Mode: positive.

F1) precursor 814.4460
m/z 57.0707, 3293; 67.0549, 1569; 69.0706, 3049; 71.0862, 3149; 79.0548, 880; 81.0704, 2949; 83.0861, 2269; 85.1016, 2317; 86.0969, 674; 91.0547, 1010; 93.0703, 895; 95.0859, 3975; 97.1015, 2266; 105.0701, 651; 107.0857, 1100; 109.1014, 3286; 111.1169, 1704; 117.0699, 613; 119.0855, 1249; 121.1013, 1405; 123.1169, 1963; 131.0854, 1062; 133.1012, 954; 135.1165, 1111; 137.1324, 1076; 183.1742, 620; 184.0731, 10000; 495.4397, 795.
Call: Low-mass fragments fit 137.1324 C10H17+, 133.1012 C10H13+, 131.0854 C10H11+, 121.1013 C9H13+, 119.0855 C9H11+, 117.0699 C9H9+, 111.1169 C8H15+, 109.1014 C8H13+, 107.0857 C8H11+, 105.0701 C8H9+, 97.1015 C7H13+, 95.0859 C7H11+, 93.0703 C7H9+, 91.0547 C7H7+, 86.0969 C5H12N+, 85.1016 C6H13+, 83.0861 C6H11+, 81.0704 C6H9+, 79.0548 C6H7+, 71.0862 C5H11+, 69.0706 C5H9+, 67.0549 C5H7+. No confident formula. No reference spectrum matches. RT = 20.1 min CE 30.

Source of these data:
Species: Cricetulus griseus
Acquired on: Thermo Q Exactive Orbitrap
Material: Golgi membrane from CHO cells
Extract: acidified chloroform/methanol (1:2)
Sample: Golgi membrane sample; chromatography: Reversed phase; ACQUITY BEH C8 column (2.1 × 100 mm, 1.7 µm)
Data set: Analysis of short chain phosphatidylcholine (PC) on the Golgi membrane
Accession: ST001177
